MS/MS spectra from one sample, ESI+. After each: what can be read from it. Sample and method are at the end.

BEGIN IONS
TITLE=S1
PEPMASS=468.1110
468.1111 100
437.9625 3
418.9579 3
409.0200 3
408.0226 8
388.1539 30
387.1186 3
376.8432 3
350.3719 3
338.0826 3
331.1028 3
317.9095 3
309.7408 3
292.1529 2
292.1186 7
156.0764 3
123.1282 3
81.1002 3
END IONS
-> Ion C19H23ClN5O5S+, likely [M+H]+ of C19H22ClN5O5S; structure open. Likely class: Diazinanes. A better scan would help confirm this. Confidence 0.90. CE 15.
Annotated peaks: 156.0764 = C6H10N3O2+; 292.1186 = C15H18NO5+; 331.1028 = C18H20ClN2S+; 388.1539 = C19H23ClN5O2+ (loss of SO3); 468.1111 = C19H23ClN5O5S+ precursor
Chance of each structure for C19H22ClN5O5S [M+H]+: O=c1n(CCCN2CCN(c3ccc(OS(=O)(=O)O)c(Cl)c3)CC2)nc2ccccn12 (in silico) 13%; O=c1n(CCCN2CCN(c3ccc(Cl)c(OS(=O)(=O)O)c3)CC2)nc2ccccn12 (in silico) 7%; something else 80%

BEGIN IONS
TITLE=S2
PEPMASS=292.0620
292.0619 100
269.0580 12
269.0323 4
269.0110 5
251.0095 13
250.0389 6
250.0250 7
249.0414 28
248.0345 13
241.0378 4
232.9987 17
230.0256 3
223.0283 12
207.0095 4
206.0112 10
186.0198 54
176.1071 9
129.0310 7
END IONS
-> Ion C12H15NNaO4S+, likely [M+Na]+ of C12H15NO4S; structure open. CE 20.

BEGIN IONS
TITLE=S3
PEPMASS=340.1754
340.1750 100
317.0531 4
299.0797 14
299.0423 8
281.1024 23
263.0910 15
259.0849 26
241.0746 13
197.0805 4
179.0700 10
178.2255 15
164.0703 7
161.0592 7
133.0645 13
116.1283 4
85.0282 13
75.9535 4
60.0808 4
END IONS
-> Tentative composition C17H26NO6+. CE 20.

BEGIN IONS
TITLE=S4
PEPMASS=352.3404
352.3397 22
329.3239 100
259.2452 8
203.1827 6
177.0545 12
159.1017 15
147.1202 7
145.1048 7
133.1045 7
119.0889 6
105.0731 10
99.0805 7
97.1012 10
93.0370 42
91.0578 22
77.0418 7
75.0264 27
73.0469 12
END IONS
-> By mass alone: 99.0805 C6H11O+, 97.1012 C7H13+. CE 20.

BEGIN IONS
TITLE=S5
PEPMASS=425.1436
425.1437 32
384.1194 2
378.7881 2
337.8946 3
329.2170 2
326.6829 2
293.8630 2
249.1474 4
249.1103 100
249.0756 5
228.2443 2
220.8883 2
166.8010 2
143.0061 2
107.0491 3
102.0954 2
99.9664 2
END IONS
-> Tentative composition C18H26NaO10+. A better scan would help confirm this. Confidence 0.73. CE 20.
Annotated peaks: 249.0756 = C13H13O5+; 249.1103 = C12H18NaO4+; 249.1474 = C13H22NaO3+; 425.1437 = C18H26NaO10+ precursor

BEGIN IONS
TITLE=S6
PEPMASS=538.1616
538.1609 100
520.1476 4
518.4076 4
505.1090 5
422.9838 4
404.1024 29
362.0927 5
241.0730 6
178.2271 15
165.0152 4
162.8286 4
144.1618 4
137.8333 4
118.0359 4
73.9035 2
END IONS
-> Ion C22H28N5O9S+, likely [M+H]+ of C22H27N5O9S; structure open. A better scan would help confirm this. Confidence 0.70. CE 20.
Annotated peaks: 165.0152 = C3H5N2O6+; 362.0927 = C15H16N5O4S+; 538.1609 = C22H28N5O9S+ precursor
Chance of each structure for C22H27N5O9S [M+H]+: CC(=O)NC(CSCc1cc2c(cc1C)nc1c(=O)[nH]c(=O)nc-1n2CC(O)C(O)C(O)CO)C(=O)O (in silico) 10%; something else 90%

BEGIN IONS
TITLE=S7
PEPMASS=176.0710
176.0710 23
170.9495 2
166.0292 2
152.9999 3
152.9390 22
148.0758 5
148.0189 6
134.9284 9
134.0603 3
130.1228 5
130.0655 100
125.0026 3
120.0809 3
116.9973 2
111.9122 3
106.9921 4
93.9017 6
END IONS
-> Tentative composition C10H10NO2+. This spectrum alone may not be enough to confirm it. Confidence 0.77. CE 25.
Annotated peaks: 130.0655 = C9H8N+ (loss of CH2O2); 148.0758 = C9H10NO+ (loss of CO); 176.0710 = C10H10NO2+ precursor
Chance of each structure for C10H9NO2 [M+H]+: Indole-3-acetic acid, O=C(O)Cc1c[nH]c2ccccc12 20%; something else 80%

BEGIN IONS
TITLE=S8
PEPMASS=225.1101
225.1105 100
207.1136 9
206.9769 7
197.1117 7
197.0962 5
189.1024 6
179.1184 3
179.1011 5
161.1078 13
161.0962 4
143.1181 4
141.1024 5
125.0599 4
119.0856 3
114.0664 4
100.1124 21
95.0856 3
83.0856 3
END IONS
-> By mass alone: 161.1078 C10H13N2+, 143.1181 C7H15N2O+, 114.0664 C4H8N3O+, 95.0856 C7H11+, 83.0856 C6H11+. CE 25.

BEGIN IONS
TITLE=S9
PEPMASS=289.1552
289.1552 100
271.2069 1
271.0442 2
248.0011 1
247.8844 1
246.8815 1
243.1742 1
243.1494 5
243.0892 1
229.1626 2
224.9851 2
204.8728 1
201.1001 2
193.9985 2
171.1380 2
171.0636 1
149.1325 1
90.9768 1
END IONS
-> Tentative composition C16H21N2O3+. CE 25.

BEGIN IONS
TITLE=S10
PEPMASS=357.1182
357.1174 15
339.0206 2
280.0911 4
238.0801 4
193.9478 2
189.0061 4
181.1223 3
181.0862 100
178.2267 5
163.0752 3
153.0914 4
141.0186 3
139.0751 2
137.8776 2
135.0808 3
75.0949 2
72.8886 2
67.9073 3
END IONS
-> Precursor loses C6H8O6 to 181.0862. Tentative formulas, best first: C16H21O9+ (49% of fragment height). If right, neutral C16H20O9, [M+H]+. Assuming C16H21O9+: main product ions: 181.0862 C10H13O3+, 153.0914 C9H13O2+. CE 25.

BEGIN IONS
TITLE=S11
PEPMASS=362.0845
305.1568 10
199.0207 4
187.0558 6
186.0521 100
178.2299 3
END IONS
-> Ion C15H17NNaO8+, likely [M+Na]+ of C15H17NO8; structure open. Likely class: Organooxygen compounds. Confidence 0.77. CE 25.
Annotated peaks: 186.0521 = C9H9NNaO2+
Chance of each structure for C15H17NO8 [M+Na]+: 6-Hydroxy-5-methoxyindole glucuronide, COc1cc2cc[nH]c2cc1OC1OC(C(=O)O)C(O)C(O)C1O 7%; 5-Hydroxy-6-methoxyindole glucuronide, COc1cc2[nH]ccc2cc1OC1OC(C(=O)O)C(O)C(O)C1O 3%; something else 90%

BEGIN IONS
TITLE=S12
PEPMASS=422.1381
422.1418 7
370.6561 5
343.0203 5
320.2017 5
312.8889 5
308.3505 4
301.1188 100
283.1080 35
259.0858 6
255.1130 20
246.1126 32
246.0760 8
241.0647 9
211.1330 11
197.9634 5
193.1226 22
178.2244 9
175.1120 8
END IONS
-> Ion C19H24N3O6S+, likely [M+H]+ of C19H23N3O6S; structure open. A better scan would help confirm this. Confidence 0.78. CE 25.
Annotated peaks: 175.1120 = C12H15O+; 193.1226 = C12H17O2+; 211.1330 = C12H19O3+; 246.1126 = C14H16NO3+; 255.1130 = C15H15N2O2+; 283.1080 = C16H15N2O3+; 301.1188 = C16H17N2O4+; 422.1418 = C19H24N3O6S+ precursor

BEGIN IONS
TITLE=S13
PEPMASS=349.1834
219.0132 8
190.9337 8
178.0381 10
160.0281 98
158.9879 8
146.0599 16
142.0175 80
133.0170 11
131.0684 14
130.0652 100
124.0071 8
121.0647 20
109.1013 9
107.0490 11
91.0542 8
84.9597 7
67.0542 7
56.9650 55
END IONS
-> Ion formula C14H30NaO8+; adduct and structure open. This ion alone may not settle the call. Some main peaks are unassigned, so the spectrum may be mixed. CE 60.

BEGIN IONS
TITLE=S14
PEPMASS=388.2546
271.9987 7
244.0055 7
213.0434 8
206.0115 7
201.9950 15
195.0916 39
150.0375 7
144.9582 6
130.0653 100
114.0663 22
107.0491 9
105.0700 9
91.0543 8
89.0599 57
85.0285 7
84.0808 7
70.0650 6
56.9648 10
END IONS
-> Tentative composition C16H38NO9+. Confidence 0.85. CE 60.
Annotated peaks: 85.0285 = C4H5O2+; 89.0599 = C4H9O2+; 91.0543 = C7H7+; 105.0700 = C8H9+; 107.0491 = C7H7O+

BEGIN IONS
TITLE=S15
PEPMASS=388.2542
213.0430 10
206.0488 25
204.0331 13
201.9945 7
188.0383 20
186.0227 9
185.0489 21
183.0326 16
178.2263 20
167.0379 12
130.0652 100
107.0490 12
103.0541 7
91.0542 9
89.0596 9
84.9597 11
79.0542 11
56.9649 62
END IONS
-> Tentative composition C16H38NO9+. A better scan would help confirm this. CE 80.

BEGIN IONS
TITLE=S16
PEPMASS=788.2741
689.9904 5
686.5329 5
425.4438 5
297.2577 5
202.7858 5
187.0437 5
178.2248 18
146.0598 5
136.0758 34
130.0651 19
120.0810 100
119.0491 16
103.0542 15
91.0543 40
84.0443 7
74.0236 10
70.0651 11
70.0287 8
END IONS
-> By mass alone: 146.0598 C9H8NO+, 136.0758 C8H10NO+, 130.0651 C9H8N+, 120.0810 C8H10N+, 103.0542 C8H7+, 91.0543 C7H7+, 84.0443 C4H6NO+, 74.0236 C2H4NO2+, 70.0651 C4H8N+, 70.0287 C3H4NO+. CE 80.

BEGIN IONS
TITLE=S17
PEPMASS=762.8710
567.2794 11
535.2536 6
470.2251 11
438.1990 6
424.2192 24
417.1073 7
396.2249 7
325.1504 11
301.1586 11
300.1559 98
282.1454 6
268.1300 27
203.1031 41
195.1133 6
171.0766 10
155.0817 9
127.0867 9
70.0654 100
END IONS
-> By mass alone: 171.0766 C7H11N2O3+, 155.0817 C7H11N2O2+, 127.0867 C6H11N2O+, 70.0654 C4H8N+. CE 30.

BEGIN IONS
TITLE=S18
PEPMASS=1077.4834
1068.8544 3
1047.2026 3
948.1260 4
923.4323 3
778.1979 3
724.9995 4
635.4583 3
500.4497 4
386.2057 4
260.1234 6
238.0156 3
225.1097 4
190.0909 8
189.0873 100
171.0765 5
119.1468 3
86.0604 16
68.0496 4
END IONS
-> By mass alone: 171.0765 C7H11N2O3+, 86.0604 C4H8NO+. CE 25.

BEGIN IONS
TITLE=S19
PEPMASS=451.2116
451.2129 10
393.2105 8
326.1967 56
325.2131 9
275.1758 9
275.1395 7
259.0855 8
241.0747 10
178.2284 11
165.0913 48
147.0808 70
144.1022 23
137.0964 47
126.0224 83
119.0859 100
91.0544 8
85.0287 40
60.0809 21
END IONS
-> Tentative composition C19H35N2O8S+. Confidence 0.73. CE 40.
Annotated peaks: 60.0809 = C3H10N+; 85.0287 = C4H5O2+; 91.0544 = C7H7+; 119.0859 = C9H11+; 126.0224 = C2H8NO3S+; 137.0964 = C9H13O+; 144.1022 = C7H14NO2+; 147.0808 = C10H11O+; 165.0913 = C10H13O2+; 241.0747 = C8H17O6S+; 259.0855 = C8H19O7S+; 275.1758 = C16H23N2O2+; 325.2131 = C17H29N2O4+; 326.1967 = C17H28NO5+; 451.2129 = C19H35N2O8S+ precursor
Chance of each structure for C19H34N2O8S [M+H]+: C[N+](C)(C)CC(CC(=O)[O-])OC(=O)CCCCCCC=CC(=O)NCCS(=O)(=O)O (in silico) 17%; something else 83%

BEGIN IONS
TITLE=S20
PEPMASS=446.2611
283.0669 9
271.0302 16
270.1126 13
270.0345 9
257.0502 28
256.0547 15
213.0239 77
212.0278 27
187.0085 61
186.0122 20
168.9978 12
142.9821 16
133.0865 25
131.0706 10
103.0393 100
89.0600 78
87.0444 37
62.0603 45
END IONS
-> By mass alone: 133.0865 C6H13O3+, 131.0706 C6H11O3+, 103.0393 C4H7O3+, 89.0600 C4H9O2+, 87.0444 C4H7O2+, 62.0603 C2H8NO+. CE 40.

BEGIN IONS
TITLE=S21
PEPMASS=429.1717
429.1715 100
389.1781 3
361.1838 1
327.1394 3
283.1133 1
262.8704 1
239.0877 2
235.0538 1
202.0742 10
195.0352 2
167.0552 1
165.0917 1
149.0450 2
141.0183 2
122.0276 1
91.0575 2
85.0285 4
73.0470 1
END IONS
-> Precursor loses C6H10O4 to 283.1133. By mass alone: 165.0917 C10H13O2+, 149.0450 C5H9O5+, 141.0183 C6H5O4+, 85.0285 C4H5O2+. CE 40.

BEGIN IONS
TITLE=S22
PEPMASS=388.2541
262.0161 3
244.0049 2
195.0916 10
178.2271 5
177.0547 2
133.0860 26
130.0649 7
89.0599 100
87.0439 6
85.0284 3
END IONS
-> [M+NH4]+ of C16H34O9, probably Octaethylene glycol, OCCOCCOCCOCCOCCOCCOCCOCCO. Likely class: Organooxygen compounds. Confidence 0.87. CE 40.
Annotated peaks: 87.0439 = C4H7O2+; 89.0599 = C4H9O2+ (*CCOCCO); 133.0860 = C6H13O3+ (*CCOCCOCCO)
Chance of each structure for C16H34O9 [M+NH4]+: Octaethylene glycol, OCCOCCOCCOCCOCCOCCOCCOCCO 87%; something else 13%

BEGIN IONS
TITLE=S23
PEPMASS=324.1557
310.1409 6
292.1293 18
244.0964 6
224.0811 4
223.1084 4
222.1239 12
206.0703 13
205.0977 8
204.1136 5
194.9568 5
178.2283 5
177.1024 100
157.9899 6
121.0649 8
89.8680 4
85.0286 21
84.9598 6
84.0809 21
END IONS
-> Ion C15H22N3O5+, likely [M+H]+ of C15H21N3O5; structure open. Confidence 0.78. CE 40.
Annotated peaks: 84.0809 = C5H10N+; 85.0286 = C4H5O2+; 121.0649 = C8H9O+; 177.1024 = C10H13N2O+; 204.1136 = C11H14N3O+; 205.0977 = C11H13N2O2+; 222.1239 = C11H16N3O2+; 244.0964 = C14H14NO3+ (loss of CH8N2O2); 292.1293 = C14H18N3O4+ (loss of CH4O); 310.1409 = C14H20N3O5+ (loss of CH2)
Chance of each structure for C15H21N3O5 [M+H]+: Gly-Phe-Thr, CC(O)C(NC(=O)C(Cc1ccccc1)NC(=O)CN)C(=O)O 7%; CC(=O)Nc1ccc(CC(N)C(=O)NC(C(=O)O)C(C)O)cc1 (in silico) 5%; something else 88%

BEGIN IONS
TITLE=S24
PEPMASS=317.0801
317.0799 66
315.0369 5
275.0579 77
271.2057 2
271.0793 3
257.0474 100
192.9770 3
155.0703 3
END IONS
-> Tentative formulas, best first: C15H14ClN4O2+ (47% of fragment height). CE 15.

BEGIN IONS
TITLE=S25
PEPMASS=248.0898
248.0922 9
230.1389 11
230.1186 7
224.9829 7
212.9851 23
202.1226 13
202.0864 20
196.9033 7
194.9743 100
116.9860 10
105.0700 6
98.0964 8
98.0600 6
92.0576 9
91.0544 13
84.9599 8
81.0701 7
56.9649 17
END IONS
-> Tentative composition C11H15NNaO4+. A better scan would help confirm this. Some main peaks are unassigned, so the spectrum may be mixed. CE 40.

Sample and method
Species named by the depositors: Homo sapiens
Title: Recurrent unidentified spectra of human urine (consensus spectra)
